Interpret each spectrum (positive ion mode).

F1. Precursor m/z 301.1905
strong (>30%): 128.0705 [C6H10NO2+] 188.0916
medium (5-30%): 100.0756 [C5H10NO+] 129.0740 142.0863 [C7H12NO2+] 189.0951 254.2112
weak (<5%): 71.0857 [C5H11+]
Call: Best ion formula, uncertain: C18H25N2O2+. (p = 0.66). tR 4.2 min.

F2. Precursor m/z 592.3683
strong (>30%): 85.0285 [C4H5O2+] 416.3372 [C23H46NO5+] 592.3690 [precursor]
medium (5-30%): 60.0813 [C3H10N+] 118.9766 140.0679 141.0185 [C6H5O4+]
weak (<5%): 71.0130 [C3H3O2+] 103.0530 154.8754 191.0985 218.7818 364.9954
Call: C29H54NO11+; most likely C29H53NO11 as [M+H]+. No structure assigned. (p = 0.81). tR 4.5 min.
Structure candidates for C29H53NO11 [M+H]+, most likely first: 17% C[N+](C)(C)CC(CC(=O)[O-])OC(=O)CCCCCCCCCCCCCCCOC1OC(C(=O)O)C(O)C(O)C1O (in silico) | 83% not listed

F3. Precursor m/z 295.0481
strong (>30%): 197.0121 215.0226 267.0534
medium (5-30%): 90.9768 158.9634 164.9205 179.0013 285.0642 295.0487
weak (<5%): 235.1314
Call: Reads as metal adduct ion. (p = 0.83). tR 3.4 min.

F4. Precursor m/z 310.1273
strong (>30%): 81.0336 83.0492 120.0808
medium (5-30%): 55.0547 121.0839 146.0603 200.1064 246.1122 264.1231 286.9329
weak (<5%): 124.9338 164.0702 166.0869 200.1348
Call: Ranked ion formulas (unconfirmed): C15H20NO6+, score 0.65. If right, neutral C15H19NO6, [M+H]+. Assuming C15H20NO6+: assigned ions: 264.1231 C14H18NO4+, 246.1122 C14H16NO3+, 200.1064 C13H14NO+, 166.0869 C9H12NO2+, 164.0702 C9H10NO2+, 146.0603 C9H8NO+, 120.0808 C8H10N+, 83.0492 C5H7O+, 81.0336 C5H5O+, 55.0547 C4H7+. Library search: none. tR 2.3 min.

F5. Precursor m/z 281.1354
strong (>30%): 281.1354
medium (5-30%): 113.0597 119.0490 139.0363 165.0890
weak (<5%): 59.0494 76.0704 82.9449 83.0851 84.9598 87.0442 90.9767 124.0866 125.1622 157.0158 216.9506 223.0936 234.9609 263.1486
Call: Fragments with one fitting formula: 124.0866 C6H10N3+, 113.0597 C6H9O2+, 87.0442 C4H7O2+, 83.0851 C6H11+, 59.0494 C3H7O+. Ranked ion formulas (unconfirmed): C11H17N6O3+, score 0.29. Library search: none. tR 2.9 min.

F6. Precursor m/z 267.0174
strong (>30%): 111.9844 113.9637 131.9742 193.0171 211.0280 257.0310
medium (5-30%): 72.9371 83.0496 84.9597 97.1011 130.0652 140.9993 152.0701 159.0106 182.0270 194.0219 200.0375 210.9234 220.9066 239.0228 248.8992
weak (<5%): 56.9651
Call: Reads as metal adduct ion. A better scan would help confirm this. (p = 0.87). tR 1.0 min.

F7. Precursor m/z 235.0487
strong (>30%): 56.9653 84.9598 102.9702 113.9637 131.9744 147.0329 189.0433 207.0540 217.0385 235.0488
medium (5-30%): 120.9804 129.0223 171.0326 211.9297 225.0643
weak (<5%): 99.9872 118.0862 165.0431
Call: Probably not a sample metabolite as such: calcium adduct ion, CaC7H15O6+. (p = 0.60). tR 1.5 min.

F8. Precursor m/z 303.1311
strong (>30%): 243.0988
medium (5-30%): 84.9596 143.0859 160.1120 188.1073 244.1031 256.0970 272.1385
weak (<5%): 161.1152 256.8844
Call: Fragments with one fitting formula: 160.1120 C11H14N+, 143.0859 C11H11+. Formula: undetermined. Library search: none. tR 3.4 min.

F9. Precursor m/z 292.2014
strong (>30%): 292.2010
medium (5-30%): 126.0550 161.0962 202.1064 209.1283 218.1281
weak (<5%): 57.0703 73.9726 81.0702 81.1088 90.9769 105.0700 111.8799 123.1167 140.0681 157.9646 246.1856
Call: Fragments with one fitting formula: 126.0550 C6H8NO2+, 123.1167 C9H15+, 105.0700 C8H9+, 81.0702 C6H9+, 57.0703 C4H9+. Ranked ion formulas (unconfirmed): C16H26N3O2+, score 0.31. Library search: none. tR 3.6 min.

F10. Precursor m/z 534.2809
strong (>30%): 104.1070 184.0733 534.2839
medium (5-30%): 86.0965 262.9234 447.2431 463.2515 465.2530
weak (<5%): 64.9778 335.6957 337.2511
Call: Fragments with one fitting formula: 104.1070 C5H14NO+, 86.0965 C5H12N+. Possible markers: 104.1070 (choline). Formula: undetermined. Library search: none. tR 4.5 min.

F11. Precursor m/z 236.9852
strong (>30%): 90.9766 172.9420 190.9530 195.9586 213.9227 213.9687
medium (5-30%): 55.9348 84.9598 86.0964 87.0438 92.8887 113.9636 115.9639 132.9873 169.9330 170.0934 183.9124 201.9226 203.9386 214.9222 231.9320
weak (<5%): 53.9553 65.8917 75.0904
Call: Reads as inorganic or metal-containing ion. (p = 0.80). tR 1.9 min.

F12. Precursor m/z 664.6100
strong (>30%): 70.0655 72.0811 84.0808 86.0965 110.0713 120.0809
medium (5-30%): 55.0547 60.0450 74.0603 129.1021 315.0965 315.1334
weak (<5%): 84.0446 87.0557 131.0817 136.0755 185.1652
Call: Fragments with one fitting formula: 129.1021 C6H13N2O+, 120.0809 C8H10N+, 110.0713 C5H8N3+, 86.0965 C5H12N+, 84.0808 C5H10N+, 74.0603 C3H8NO+, 72.0811 C4H10N+, 70.0655 C4H8N+, 60.0450 C2H6NO+, 55.0547 C4H7+. Possible markers: 120.0809 (phenylalanine immonium), 110.0713 (histidine immonium), 86.0965 (leucine or isoleucine immonium). Formula: undetermined. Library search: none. tR 4.4 min.

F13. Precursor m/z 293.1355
strong (>30%): 293.1355 [precursor]
medium (5-30%): 66.0294 69.0700 [C5H9+] 81.0700 [C6H9+] 90.9767 135.1165 [C10H15+] 153.1275 [C10H17O+] 165.0369 241.8539 275.1279
Call: Best ion formula, uncertain: C14H22NaO5+. This ion alone may not settle the call. (p = 0.51). tR 3.9 min.

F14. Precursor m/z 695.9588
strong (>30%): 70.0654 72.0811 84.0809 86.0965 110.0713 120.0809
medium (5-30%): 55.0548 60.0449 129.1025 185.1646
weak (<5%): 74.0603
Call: Fragments with one fitting formula: 129.1025 C6H13N2O+, 120.0809 C8H10N+, 110.0713 C5H8N3+, 86.0965 C5H12N+, 84.0809 C5H10N+, 72.0811 C4H10N+, 70.0654 C4H8N+, 60.0449 C2H6NO+, 55.0548 C4H7+. Possible markers: 120.0809 (phenylalanine immonium), 110.0713 (histidine immonium), 86.0965 (leucine or isoleucine immonium). Formula: undetermined. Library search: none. tR 4.4 min.

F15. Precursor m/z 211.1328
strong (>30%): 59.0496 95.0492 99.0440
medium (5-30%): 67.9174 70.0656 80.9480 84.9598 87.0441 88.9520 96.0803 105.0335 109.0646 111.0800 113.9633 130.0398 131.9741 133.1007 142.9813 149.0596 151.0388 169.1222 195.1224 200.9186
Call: Neutral losses: C2H2O to 169.1222. Fragments with one fitting formula: 169.1222 C10H17O2+, 133.1007 C10H13+, 109.0646 C7H9O+, 99.0440 C5H7O2+, 95.0492 C6H7O+, 87.0441 C4H7O2+, 59.0496 C3H7O+. Formula: undetermined. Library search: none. tR 2.0 min.

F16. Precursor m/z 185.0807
strong (>30%): 84.9597 127.0389 [C6H7O3+] 167.0702 [C9H11O3+]
medium (5-30%): 71.0494 [C4H7O+] 97.0647 [C6H9O+] 101.0233 [C4H5O3+] 102.9702 111.0439 [C6H7O2+] 117.9797 125.0596 [C7H9O2+] 139.0754 [C8H11O2+] 143.9967 185.0806 [precursor]
weak (<5%): 99.0440 [C5H7O2+] 111.0805 [C7H11O+] 120.9809 162.0070
Call: C9H13O4+; most likely C9H12O4 as [M+H]+. No structure assigned. (p = 0.81). tR 1.5 min.

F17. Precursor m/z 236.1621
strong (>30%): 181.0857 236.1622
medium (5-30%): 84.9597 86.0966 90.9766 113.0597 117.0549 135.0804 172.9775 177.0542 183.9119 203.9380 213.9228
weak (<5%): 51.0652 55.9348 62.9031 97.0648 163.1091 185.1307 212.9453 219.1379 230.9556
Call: Fragments with one fitting formula: 117.0549 C5H9O3+, 113.0597 C6H9O2+, 97.0648 C6H9O+, 86.0966 C5H12N+. Possible markers: 86.0966 (leucine or isoleucine immonium). Formula: undetermined. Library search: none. tR 4.3 min.

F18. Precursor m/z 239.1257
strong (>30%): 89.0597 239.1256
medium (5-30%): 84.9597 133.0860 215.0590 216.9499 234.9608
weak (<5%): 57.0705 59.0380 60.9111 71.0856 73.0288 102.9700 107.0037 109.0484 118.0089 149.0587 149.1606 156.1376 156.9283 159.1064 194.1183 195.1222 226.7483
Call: Fragments with one fitting formula: 133.0860 C6H13O3+, 89.0597 C4H9O2+, 73.0288 C3H5O2+, 71.0856 C5H11+, 57.0705 C4H9+. Possible markers: 133.0860 (polyethylene glycol unit), 89.0597 (polyethylene glycol unit). Formula: undetermined. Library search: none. tR 2.5 min.

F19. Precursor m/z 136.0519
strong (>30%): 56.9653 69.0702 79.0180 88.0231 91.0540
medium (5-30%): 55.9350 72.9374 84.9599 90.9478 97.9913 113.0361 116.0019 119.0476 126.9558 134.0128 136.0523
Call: Fragments with one fitting formula: 91.0540 C7H7+, 79.0180 C5H3O+, 69.0702 C5H9+. Possible markers: 91.0540 (benzyl or tropylium). Formula: undetermined. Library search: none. tR 1.5 min.
